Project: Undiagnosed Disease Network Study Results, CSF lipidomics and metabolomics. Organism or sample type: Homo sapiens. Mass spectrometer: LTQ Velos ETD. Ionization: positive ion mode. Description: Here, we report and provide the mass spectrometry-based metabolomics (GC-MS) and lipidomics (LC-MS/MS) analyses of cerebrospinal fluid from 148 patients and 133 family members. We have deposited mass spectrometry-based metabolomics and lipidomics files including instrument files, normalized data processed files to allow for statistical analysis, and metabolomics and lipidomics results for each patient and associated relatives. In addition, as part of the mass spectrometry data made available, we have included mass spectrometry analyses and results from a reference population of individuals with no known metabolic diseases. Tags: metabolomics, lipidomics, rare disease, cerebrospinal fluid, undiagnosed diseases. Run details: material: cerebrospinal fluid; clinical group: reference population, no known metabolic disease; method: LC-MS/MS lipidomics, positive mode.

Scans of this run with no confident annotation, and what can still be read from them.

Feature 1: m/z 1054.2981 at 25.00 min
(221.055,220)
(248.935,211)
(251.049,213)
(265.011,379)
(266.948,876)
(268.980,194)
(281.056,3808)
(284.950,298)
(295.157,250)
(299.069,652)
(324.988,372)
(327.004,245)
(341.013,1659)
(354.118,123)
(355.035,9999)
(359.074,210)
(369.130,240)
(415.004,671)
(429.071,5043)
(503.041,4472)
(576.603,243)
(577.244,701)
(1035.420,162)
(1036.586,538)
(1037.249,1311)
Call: Likely siloxane background ion. This scan alone may not settle the call.

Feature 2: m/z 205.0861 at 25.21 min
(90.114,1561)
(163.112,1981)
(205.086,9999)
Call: Best ion formula, uncertain: C12H13O3+. This scan alone may not settle the call.

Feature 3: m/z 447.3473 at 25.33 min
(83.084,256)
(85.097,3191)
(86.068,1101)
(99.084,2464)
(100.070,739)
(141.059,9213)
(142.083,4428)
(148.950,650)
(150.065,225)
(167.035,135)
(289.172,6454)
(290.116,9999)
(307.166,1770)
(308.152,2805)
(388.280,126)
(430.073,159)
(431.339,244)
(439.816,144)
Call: Best ion formula, uncertain: C28H47O4+. Much of the strong signal is not assigned to this ion.

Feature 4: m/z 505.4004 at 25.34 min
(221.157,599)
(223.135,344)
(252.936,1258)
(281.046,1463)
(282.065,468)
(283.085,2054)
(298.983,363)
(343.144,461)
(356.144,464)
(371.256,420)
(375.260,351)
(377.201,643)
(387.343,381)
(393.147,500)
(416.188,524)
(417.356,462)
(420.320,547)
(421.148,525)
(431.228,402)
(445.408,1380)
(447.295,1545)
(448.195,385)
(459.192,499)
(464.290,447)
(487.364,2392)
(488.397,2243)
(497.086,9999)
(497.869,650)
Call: Best ion formula, uncertain: C30H53N2O4+. This scan alone may not settle the call.

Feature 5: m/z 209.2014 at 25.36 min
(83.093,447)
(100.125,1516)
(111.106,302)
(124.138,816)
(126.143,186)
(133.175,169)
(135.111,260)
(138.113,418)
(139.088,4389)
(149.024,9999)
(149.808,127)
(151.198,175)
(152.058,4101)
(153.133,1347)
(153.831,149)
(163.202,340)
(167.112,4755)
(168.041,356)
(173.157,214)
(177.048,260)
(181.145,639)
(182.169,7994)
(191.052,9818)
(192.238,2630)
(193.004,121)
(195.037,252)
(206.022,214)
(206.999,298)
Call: The ion is C13H25N2+. This scan alone may not settle the call. Much of the strong signal is not assigned to this ion.

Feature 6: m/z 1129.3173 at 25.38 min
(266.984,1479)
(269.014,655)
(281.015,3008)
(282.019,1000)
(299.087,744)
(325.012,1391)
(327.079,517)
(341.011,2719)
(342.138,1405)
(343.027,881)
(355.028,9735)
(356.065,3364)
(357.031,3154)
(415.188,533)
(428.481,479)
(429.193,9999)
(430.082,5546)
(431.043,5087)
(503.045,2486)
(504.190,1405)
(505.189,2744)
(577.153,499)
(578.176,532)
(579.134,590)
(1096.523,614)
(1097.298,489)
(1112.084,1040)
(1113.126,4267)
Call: Likely siloxane background ion. This scan alone may not settle the call.

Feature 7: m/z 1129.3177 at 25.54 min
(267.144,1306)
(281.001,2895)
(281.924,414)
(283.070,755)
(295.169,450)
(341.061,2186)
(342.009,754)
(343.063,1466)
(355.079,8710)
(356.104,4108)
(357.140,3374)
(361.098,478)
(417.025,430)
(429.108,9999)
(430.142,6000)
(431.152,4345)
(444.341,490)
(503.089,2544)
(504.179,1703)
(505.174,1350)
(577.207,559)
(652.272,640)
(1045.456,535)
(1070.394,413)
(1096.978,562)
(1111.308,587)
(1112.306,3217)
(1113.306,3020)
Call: Likely siloxane background ion. This scan alone may not settle the call.

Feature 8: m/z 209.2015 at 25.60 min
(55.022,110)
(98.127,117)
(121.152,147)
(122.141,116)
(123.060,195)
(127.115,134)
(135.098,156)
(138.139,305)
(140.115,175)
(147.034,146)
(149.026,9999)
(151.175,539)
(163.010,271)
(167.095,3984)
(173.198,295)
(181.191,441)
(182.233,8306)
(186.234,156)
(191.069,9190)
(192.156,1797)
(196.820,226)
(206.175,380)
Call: The ion is C13H25N2+. This scan alone may not settle the call. Much of the strong signal is not assigned to this ion.
